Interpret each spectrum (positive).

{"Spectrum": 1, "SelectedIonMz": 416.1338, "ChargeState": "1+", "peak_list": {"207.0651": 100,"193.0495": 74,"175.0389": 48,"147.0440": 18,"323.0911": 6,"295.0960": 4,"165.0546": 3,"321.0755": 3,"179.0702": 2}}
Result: Likely formula C21H18O8 ([M+NH4]+, ion C21H22NO8+). tR 4.1 min.
Annotated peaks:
  147.0440 = C9H7O2+
  175.0389 = C10H7O3+
  193.0495 = C10H9O4+
  207.0651 = C11H11O4+

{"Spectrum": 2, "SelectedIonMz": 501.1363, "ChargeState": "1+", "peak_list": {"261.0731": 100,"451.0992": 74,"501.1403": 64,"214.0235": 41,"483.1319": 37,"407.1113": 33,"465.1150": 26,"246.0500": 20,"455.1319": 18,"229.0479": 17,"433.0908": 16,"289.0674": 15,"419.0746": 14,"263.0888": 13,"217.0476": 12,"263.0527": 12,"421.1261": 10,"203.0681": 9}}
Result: Precursor loses CH2O2 to 455.1319. No formula scored well. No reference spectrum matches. tR 3.9 min.

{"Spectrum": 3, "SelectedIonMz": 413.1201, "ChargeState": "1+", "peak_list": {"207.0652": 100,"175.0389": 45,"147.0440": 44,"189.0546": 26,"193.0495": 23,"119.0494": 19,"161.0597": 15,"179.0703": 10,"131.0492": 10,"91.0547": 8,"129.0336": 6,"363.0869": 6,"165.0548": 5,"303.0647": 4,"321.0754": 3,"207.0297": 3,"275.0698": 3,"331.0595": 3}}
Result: The ion at 207.0652 would be the monomer if this is a proton-bound dimer. Fragments with one fitting formula: 91.0547 C7H7+. Ranked ion formulas (unconfirmed): C20H22NaO8+ (score 0.38, explains 89%). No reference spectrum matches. tR 3.9 min.

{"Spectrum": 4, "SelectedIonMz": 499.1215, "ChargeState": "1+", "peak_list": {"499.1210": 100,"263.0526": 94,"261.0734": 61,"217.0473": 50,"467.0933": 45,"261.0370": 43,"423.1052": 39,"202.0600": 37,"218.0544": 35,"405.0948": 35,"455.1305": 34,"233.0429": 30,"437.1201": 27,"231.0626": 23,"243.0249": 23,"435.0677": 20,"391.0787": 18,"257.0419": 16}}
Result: Tentative composition C23H24NaO11+. A better scan would help confirm this. tR 4.1 min.
Annotated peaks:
  202.0600 = C10H11NaO3+•
  217.0473 = C10H10NaO4+
  231.0626 = C11H12NaO4+
  233.0429 = C10H10NaO5+
  257.0419 = C12H10NaO5+
  261.0370 = C11H10NaO6+
  261.0734 = C12H14NaO5+
  263.0526 = C11H12NaO6+
  391.0787 = C20H16NaO7+
  405.0948 = C21H18NaO7+ loss of C2H6O4
  423.1052 = C21H20NaO8+ loss of C2H4O3
  499.1210 = C23H24NaO11+ (precursor)

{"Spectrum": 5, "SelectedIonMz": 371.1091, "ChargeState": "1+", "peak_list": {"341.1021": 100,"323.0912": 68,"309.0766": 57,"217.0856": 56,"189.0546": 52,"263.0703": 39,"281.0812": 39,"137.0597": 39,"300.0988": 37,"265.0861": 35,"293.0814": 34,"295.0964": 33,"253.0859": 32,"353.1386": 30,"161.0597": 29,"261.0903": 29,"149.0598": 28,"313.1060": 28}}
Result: No formula scored well. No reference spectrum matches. tR 4.2 min.

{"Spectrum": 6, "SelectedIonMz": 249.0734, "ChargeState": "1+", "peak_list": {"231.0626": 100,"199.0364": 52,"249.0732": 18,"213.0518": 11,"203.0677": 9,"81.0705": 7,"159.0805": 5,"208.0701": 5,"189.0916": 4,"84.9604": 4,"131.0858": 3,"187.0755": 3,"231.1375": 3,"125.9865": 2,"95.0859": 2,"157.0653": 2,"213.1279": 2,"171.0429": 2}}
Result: Tentatively Genipin, COC(=O)C1=COC(O)C2C(CO)=CCC12 (C11H14O5, [M+Na]+). Likely class: Prenol lipids. tR 4.0 min.
Chance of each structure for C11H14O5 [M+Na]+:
  Genipin, COC(=O)C1=COC(O)C2C(CO)=CCC12 0.57
  COC(=O)C1=C2CCC(C)=C2C(O)OC1O 0.07
  not listed 0.36
Annotated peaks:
  81.0705 = C6H9+
  203.0677 = C10H12NaO3+ loss of CH2O2
  231.0626 = C11H12NaO4+ loss of H2O
  249.0732 = C11H14NaO5+ (precursor)

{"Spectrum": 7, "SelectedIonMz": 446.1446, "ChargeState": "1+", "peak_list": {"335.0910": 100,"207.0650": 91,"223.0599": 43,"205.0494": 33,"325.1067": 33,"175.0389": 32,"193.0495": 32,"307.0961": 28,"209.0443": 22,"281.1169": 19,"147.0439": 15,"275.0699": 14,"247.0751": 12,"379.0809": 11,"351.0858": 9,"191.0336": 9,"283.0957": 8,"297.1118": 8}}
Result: Likely formula C22H20O9 ([M+NH4]+, ion C22H24NO9+). tR 4.2 min.
Annotated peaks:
  147.0439 = C9H7O2+
  175.0389 = C10H7O3+
  191.0336 = C10H7O4+
  193.0495 = C10H9O4+
  205.0494 = C11H9O4+
  207.0650 = C11H11O4+
  209.0443 = C10H9O5+
  223.0599 = C11H11O5+
  247.0751 = C17H11O2+

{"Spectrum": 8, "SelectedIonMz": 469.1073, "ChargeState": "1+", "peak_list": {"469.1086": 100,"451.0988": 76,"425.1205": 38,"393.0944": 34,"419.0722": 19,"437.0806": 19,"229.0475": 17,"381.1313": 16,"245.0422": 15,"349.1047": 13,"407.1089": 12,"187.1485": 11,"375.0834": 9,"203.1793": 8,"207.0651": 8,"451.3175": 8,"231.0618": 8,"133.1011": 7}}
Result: Precursor loses H2O to 451.0988. Fragments with one fitting formula: 133.1011 C10H13+. Ranked ion formulas (unconfirmed): C26H22NaO5S+ (score 0.13, explains 77%). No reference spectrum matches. tR 4.1 min.

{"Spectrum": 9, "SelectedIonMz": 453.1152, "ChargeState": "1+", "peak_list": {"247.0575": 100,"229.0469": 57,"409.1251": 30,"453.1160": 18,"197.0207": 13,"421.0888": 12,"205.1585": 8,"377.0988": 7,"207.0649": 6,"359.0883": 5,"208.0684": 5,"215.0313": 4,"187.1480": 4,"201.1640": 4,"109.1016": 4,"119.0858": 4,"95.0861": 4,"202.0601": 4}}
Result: Likely formula C22H22O9 ([M+Na]+, ion C22H22NaO9+). tR 4.0 min.
Annotated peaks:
  109.1016 = C8H13+
  187.1480 = C14H19+
  197.0207 = C10H6NaO3+
  207.0649 = C11H11O4+
  215.0313 = C10H8NaO4+
  229.0469 = C11H10NaO4+
  247.0575 = C11H12NaO5+
  453.1160 = C22H22NaO9+ (precursor)

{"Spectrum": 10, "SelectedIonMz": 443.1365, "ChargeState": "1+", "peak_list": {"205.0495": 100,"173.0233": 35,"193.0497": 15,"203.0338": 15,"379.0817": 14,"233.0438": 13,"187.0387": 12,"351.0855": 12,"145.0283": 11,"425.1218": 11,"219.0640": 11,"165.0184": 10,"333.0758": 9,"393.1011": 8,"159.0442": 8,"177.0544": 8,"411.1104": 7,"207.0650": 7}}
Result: Reads as metal adduct ion. tR 3.9 min.

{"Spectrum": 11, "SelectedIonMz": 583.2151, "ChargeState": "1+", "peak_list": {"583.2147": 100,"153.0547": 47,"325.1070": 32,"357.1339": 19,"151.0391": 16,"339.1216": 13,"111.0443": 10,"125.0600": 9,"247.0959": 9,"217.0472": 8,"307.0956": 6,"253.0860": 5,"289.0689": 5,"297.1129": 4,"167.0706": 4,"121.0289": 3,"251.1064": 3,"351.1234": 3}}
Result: Fragments with one fitting formula: 153.0547 C8H9O3+, 125.0600 C7H9O2+, 111.0443 C6H7O2+. No formula scored well. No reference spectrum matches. tR 4.1 min.

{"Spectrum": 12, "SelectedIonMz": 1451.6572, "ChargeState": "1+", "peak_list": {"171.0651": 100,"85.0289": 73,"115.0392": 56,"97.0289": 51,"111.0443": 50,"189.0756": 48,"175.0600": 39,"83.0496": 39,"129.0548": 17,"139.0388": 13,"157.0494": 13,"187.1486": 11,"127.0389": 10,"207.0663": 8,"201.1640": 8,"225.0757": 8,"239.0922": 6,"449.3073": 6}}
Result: Fragments with one fitting formula: 129.0548 C6H9O3+, 127.0389 C6H7O3+, 115.0392 C5H7O3+, 111.0443 C6H7O2+, 97.0289 C5H5O2+, 85.0289 C4H5O2+, 83.0496 C5H7O+. No formula scored well. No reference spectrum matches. tR 4.0 min.

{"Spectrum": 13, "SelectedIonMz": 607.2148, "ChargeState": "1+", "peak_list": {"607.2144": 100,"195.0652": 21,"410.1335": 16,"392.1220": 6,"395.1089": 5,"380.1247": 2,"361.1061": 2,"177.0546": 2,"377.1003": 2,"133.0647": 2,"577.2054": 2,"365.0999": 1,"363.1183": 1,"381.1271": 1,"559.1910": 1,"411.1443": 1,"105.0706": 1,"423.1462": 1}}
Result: Likely formula C31H36O11 ([M+Na]+, ion C31H36NaO11+). tR 3.9 min.
Chance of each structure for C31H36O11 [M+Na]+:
  buddlenol B, COc1cc(C(O)C(CO)Oc2c(OC)cc(C3Oc4c(OC)cc(C=CCO)cc4C3CO)cc2OC)ccc1O 0.29
  Hedyotol C, COc1cc(C(O)C(CO)Oc2c(OC)cc(C3OCC4C(c5ccc(O)c(OC)c5)OCC34)cc2OC)ccc1O 0.09
  not listed 0.62
Annotated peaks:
  105.0706 = C8H9+
  133.0647 = C9H9O+
  177.0546 = C10H9O3+
  195.0652 = C10H11O4+
  361.1061 = C20H18NaO5+
  365.0999 = C19H18NaO6+
  377.1003 = C20H18NaO6+
  380.1247 = C20H21NaO6+•
  410.1335 = C21H23NaO7+•
  411.1443 = C23H23O7+
  423.1462 = C24H23O7+
  577.2054 = C30H34NaO10+ loss of CH2O
  607.2144 = C31H36NaO11+ (precursor)

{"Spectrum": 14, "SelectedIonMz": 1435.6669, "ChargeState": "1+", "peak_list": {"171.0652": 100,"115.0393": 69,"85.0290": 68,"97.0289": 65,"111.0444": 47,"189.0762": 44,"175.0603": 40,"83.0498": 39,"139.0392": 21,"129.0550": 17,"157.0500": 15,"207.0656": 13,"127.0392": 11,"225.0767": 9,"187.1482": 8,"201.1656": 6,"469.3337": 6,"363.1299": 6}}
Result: Fragments with one fitting formula: 157.0500 C7H9O4+, 139.0392 C7H7O3+, 129.0550 C6H9O3+, 127.0392 C6H7O3+, 115.0393 C5H7O3+, 111.0444 C6H7O2+, 97.0289 C5H5O2+, 85.0290 C4H5O2+, 83.0498 C5H7O+. No formula scored well. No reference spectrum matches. tR 4.1 min.

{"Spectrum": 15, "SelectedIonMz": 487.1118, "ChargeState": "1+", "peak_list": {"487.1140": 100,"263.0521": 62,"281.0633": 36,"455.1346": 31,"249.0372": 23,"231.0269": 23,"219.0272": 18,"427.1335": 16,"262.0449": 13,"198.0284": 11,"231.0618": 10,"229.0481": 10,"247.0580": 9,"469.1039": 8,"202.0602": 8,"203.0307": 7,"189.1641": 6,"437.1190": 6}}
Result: No formula scored well. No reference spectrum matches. tR 4.1 min.

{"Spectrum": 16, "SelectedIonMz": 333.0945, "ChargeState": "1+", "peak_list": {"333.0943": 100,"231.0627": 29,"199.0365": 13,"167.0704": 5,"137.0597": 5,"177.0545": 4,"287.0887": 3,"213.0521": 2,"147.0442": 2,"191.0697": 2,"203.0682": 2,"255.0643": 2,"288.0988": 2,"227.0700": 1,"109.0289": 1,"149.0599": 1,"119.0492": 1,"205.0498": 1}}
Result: Likely formula C15H18O7 ([M+Na]+, ion C15H18NaO7+). tR 4.0 min.
Annotated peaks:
  109.0289 = C6H5O2+
  119.0492 = C8H7O+
  137.0597 = C8H9O2+
  147.0442 = C9H7O2+
  149.0599 = C9H9O2+
  167.0704 = C9H11O3+
  177.0545 = C10H9O3+
  199.0365 = C10H8NaO3+
  203.0682 = C10H12NaO3+
  205.0498 = C11H9O4+
  213.0521 = C11H10NaO3+
  227.0700 = C14H11O3+
  231.0627 = C11H12NaO4+
  255.0643 = C13H12NaO4+ loss of C2H6O3
  333.0943 = C15H18NaO7+ (precursor)

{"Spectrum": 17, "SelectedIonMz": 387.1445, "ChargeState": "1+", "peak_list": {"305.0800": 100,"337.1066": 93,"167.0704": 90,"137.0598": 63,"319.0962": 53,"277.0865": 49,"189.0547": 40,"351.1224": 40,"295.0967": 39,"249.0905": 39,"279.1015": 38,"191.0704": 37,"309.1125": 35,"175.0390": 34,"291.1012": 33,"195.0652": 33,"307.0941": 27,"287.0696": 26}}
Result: Ion formula C21H23O7+; adduct and structure open. tR 4.1 min.
Annotated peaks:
  137.0598 = C8H9O2+
  167.0704 = C9H11O3+
  175.0390 = C10H7O3+
  189.0547 = C11H9O3+
  191.0704 = C11H11O3+
  195.0652 = C10H11O4+
  277.0865 = C18H13O3+
  279.1015 = C18H15O3+
  295.0967 = C18H15O4+ loss of C3H8O3
  309.1125 = C19H17O4+ loss of C2H6O3

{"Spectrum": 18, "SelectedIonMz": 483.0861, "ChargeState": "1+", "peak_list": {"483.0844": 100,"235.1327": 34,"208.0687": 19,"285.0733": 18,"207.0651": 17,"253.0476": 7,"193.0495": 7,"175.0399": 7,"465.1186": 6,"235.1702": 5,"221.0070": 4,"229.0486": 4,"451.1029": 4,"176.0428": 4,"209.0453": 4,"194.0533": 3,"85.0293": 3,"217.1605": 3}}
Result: No formula scored well. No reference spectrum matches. tR 4.0 min.

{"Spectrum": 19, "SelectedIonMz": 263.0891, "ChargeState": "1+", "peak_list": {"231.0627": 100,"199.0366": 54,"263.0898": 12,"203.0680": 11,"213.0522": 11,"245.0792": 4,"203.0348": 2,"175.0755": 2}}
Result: Tentative composition C12H16NaO5+. This ion alone may not settle the call. tR 4.2 min.
Annotated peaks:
  203.0680 = C10H12NaO3+ loss of C2H4O2
  231.0627 = C11H12NaO4+ loss of CH4O
  245.0792 = C12H14NaO4+ loss of H2O
  263.0898 = C12H16NaO5+ (precursor)

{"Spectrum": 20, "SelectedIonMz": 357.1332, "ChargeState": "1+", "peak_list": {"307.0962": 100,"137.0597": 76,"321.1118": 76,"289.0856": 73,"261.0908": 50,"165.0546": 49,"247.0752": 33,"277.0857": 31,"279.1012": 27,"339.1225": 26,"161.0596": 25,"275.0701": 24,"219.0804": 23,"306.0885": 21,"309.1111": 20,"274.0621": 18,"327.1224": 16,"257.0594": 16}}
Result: Ion formula C20H21O6+; adduct and structure open. tR 4.2 min.
Annotated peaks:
  137.0597 = C8H9O2+
  161.0596 = C10H9O2+
  165.0546 = C9H9O3+
  219.0804 = C16H11O+
  247.0752 = C17H11O2+
  261.0908 = C18H13O2+ loss of C2H8O4
  275.0701 = C18H11O3+ loss of C2H10O3
  277.0857 = C18H13O3+ loss of C2H8O3
  306.0885 = C19H14O4+•
  339.1225 = C20H19O5+ loss of H2O

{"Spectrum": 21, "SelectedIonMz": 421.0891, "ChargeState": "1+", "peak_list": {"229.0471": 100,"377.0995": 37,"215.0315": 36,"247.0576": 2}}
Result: Tentative composition C21H18NaO8+. This ion alone may not settle the call. tR 4.1 min.
Annotated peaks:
  215.0315 = C10H8NaO4+
  229.0471 = C11H10NaO4+
  377.0995 = C20H18NaO6+ loss of CO2

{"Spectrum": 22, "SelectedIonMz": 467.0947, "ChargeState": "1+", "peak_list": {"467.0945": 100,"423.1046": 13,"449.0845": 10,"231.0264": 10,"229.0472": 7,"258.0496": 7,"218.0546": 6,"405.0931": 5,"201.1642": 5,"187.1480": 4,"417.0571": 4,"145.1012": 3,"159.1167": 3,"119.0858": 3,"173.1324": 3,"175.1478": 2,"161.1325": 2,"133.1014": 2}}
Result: Likely formula C22H20O10 ([M+Na]+, ion C22H20NaO10+). tR 4.0 min.
Chance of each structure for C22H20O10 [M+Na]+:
  Enterocin, COc1cc(C2C3(O)C(O)C4CC2(O)C(O)(C(=O)O4)C3C(=O)c2ccccc2)oc(=O)c1 0.08
  JBIR-85, COc1cc(O)c2c(c1O)C(=O)C13CC4C(CC1C(C)=O)OC(=O)C4(OC)C(O)=C3C2=O 0.04
  not listed 0.88
Annotated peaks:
  119.0858 = C9H11+
  133.1014 = C10H13+
  145.1012 = C11H13+
  159.1167 = C12H15+
  218.0546 = C10H11NaO4+•
  229.0472 = C11H10NaO4+
  231.0264 = C10H8NaO5+
  258.0496 = C12H11NaO5+•
  449.0845 = C22H18NaO9+ loss of H2O
  467.0945 = C22H20NaO10+ (precursor)

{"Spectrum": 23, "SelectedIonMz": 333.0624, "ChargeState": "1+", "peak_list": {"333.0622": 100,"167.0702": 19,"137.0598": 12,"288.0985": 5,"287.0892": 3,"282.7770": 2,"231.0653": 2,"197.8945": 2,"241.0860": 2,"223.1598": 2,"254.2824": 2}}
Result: Tentatively Sulfadimethoxine, COc1cc(NS(=O)(=O)c2ccc(N)cc2)nc(OC)n1 (C12H14N4O4S, [M+Na]+). Likely class: Benzene and substituted derivatives. This ion alone may not settle the call. tR 4.1 min.
Annotated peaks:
  137.0598 = C8H9O2+
  167.0702 = C9H11O3+
  287.0892 = C12H14N3NaO4+•
  333.0622 = C12H14N4NaO4S+ (precursor)

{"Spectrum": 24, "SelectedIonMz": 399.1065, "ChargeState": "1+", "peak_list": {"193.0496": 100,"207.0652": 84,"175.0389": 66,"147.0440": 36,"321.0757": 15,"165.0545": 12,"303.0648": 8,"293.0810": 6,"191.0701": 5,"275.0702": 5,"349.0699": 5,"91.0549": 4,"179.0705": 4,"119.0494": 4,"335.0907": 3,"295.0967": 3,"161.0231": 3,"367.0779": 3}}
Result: Tentative composition C21H19O8+. tR 4.1 min.
Annotated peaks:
  91.0549 = C7H7+
  147.0440 = C9H7O2+
  165.0545 = C9H9O3+
  175.0389 = C10H7O3+
  179.0705 = C10H11O3+
  191.0701 = C11H11O3+
  193.0496 = C10H9O4+
  207.0652 = C11H11O4+
  275.0702 = C18H11O3+
  293.0810 = C18H13O4+
  321.0757 = C19H13O5+ loss of C2H6O3

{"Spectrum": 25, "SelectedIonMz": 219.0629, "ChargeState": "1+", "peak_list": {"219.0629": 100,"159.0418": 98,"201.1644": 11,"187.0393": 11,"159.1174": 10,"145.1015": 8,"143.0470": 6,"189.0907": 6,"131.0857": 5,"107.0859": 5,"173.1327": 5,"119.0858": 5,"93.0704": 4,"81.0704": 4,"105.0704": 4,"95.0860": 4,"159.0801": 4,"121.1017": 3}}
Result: Likely formula C10H12O4 ([M+Na]+, ion C10H12NaO4+). tR 4.1 min.
Annotated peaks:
  93.0704 = C7H9+
  107.0859 = C8H11+
  143.0470 = C8H8NaO+ loss of C2H4O3
  159.0418 = C8H8NaO2+ loss of C2H4O2
  219.0629 = C10H12NaO4+ (precursor)

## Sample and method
Species: Stachytarpheta cayennensis
MS platform: Q Exactive
Sample metadata: latitude and longitude as deposited: 21.64 N, 158.05 W; material: plant; method: C18 reverse phase, positive mode, Q Exactive; extract: methanol-water (4:1)
Title: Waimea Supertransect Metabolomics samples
Keywords: Hawaii, Waimea Supertransect, water (DOM), soil/sediment, insects, plant
MassIVE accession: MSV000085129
